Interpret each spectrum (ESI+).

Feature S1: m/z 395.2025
[86.0966; 0.24 C5H12N+ | 100.0224; 0.06 | 110.0611; 0.06 C6H8NO+ | 132.1020; 0.13 C6H14NO2+ | 136.0757; 0.16 C8H10NO+ | 138.0564; 0.07 | 140.0722; 0.07 | 164.1069; 0.13 C10H14NO+ | 172.0808; 0.04 | 184.0630; 0.10 C11H8N2O+• | 196.1351; 0.04 | 198.0791; 0.08 | 212.1301; 0.06 | 213.1088; 0.06 C6H17N2O6+ | 215.1421; 0.10 C15H19O+ | 230.1391; 0.13 C11H20NO4+ | 233.1498; 0.18 C10H21N2O4+ | 235.1151; 0.10 | 293.1533; 0.06 | 311.1264; 0.05 | 311.1595; 1.00 C15H23N2O5+ loss of CH8O4 | 312.1628; 0.17 | 313.1213; 0.18 | 341.1706; 0.22 C16H25N2O6+ loss of 3 H2O | 359.1818; 0.44 C16H27N2O7+ loss of 2 H2O | 360.1853; 0.13 | 361.1486; 0.10 | 377.1924; 0.13 C16H29N2O8+ loss of H2O]
ID: C16H31N2O9+; most likely C16H30N2O9 as [M+H]+. No structure assigned. A better scan would help confirm this. Confidence 0.81. Observed at 0.9 min.

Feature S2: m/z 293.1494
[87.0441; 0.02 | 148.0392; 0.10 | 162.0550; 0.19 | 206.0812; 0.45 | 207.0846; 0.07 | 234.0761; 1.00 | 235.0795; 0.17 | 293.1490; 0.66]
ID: Neutral losses: C3H9N to 234.0761. Candidate ion formulas, none certain: C15H21N2O4+, score 0.79. If right, neutral C15H20N2O4, [M+H]+. Under C15H21N2O4+: assigned ions: 234.0761 C12H12NO4+, 206.0812 C11H12NO3+, 162.0550 C9H8NO2+, 148.0392 C8H6NO2+. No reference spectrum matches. Observed at 0.8 min.

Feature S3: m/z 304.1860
[86.0965; 0.09 C5H12N+ | 101.0710; 0.14 C4H9N2O+ | 102.0925; 0.02 | 104.0706; 0.04 C4H10NO2+ | 114.0925; 0.02 | 125.0976; 0.02 | 126.0914; 0.06 C7H12NO+ | 128.1070; 0.07 C7H14NO+ | 129.1022; 0.06 C6H13N2O+ | 157.1336; 0.05 C8H17N2O+ | 158.9967; 0.03 | 159.0932; 0.04 | 159.1129; 0.25 C7H15N2O2+ | 173.1286; 1.00 C8H17N2O2+ | 174.1322; 0.11 | 187.1083; 0.06 C8H15N2O3+ | 201.1233; 0.23 C9H17N2O3+ | 202.1265; 0.04 | 203.1421; 0.02 | 265.0273; 0.02 | 285.1801; 0.05 | 286.1844; 0.03 | 289.1179; 0.03]
ID: C13H26N3O5+; most likely C13H25N3O5 as [M+H]+. No structure assigned. Confidence 0.80. Observed at 0.9 min.

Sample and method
Species: Zea mays
Instrument: Q-Exactive
Preparation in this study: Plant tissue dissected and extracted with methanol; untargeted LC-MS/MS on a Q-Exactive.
Material: corn plant tissue
Treatment: untreated control
Extract: methanol
Study: Corn-Bacillus Interaction V
Repository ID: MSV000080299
